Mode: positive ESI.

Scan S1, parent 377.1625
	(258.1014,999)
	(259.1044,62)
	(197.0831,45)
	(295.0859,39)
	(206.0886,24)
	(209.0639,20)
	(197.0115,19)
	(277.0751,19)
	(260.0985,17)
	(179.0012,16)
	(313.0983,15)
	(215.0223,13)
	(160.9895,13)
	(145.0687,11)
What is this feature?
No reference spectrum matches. Candidate ion formulas, none certain: C18H25N4O3S+ 0.09. It comes off at 206 s.

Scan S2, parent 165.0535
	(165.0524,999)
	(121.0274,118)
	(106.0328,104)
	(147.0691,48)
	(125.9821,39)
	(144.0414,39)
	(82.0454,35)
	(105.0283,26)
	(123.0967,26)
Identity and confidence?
Composition C9H9O3+; not identified further. A better scan would help confirm this. It comes off at 222 s.

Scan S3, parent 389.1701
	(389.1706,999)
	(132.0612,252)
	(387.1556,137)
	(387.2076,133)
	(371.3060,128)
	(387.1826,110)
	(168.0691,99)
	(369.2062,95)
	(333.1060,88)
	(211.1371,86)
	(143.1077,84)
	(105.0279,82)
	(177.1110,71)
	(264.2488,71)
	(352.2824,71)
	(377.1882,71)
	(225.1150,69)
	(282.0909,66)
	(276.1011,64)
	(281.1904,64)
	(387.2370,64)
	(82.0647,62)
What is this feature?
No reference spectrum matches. Formula: undetermined. Losses from the precursor: C4H8 to 333.1060. Fragments with one fitting formula: 143.1077 C8H15O2+. It comes off at 234 s.

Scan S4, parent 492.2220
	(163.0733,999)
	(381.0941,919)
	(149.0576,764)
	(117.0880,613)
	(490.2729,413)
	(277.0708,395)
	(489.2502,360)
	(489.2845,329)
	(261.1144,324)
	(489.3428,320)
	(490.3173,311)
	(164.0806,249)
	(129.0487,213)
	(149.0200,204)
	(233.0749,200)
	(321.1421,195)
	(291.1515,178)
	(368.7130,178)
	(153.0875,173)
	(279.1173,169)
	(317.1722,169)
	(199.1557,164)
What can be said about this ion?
Best ion formula, uncertain: C25H34NO9+. Another ion of the same compound would help confirm this. It comes off at 239 s.

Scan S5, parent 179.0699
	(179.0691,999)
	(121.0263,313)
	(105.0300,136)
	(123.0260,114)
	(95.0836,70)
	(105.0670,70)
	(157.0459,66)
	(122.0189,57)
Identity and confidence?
Main product ions: 121.0263 C7H5O2+, 95.0836 C7H11+. Best ion formula, uncertain: C10H11O3+. It comes off at 244 s.

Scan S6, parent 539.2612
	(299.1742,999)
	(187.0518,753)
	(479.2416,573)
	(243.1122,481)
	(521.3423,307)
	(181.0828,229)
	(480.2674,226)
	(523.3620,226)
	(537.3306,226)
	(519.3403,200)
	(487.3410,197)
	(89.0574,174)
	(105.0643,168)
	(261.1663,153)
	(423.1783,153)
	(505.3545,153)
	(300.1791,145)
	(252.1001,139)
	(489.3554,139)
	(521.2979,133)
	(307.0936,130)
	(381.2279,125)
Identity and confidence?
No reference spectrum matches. Formula: undetermined. Losses from the precursor: C2H4O2 to 479.2416. Fragments with one fitting formula: 105.0643 C3H9N2O2+. It comes off at 246 s.

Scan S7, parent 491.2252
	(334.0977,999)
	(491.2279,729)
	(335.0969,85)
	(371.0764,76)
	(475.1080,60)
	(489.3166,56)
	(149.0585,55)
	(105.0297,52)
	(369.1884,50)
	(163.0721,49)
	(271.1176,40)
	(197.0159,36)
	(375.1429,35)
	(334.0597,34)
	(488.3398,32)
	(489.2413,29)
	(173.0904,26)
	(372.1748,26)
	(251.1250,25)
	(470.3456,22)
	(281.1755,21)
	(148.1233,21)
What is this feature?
Best ion formula, uncertain: C24H36NaO9+. The call may need more than this one scan. Confidence 0.55. It comes off at 249 s.

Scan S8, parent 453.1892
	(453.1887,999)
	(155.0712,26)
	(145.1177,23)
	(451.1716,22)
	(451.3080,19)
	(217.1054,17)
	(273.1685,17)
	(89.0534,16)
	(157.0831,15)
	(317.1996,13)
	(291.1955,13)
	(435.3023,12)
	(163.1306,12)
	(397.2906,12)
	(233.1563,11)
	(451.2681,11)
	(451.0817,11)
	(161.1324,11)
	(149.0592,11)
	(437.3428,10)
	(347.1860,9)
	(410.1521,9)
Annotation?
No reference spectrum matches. Formula: undetermined. Fragments with one fitting formula: 163.1306 C8H19O3+, 161.1324 C12H17+. It comes off at 271 s.

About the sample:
Sample origin: Homo sapiens
Acquired on: maXis
Study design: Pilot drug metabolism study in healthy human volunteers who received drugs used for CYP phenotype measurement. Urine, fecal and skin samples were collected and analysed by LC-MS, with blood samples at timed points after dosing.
Sample metadata: material: skin; clinical group: healthy
Title: DrugMetabolism
MassIVE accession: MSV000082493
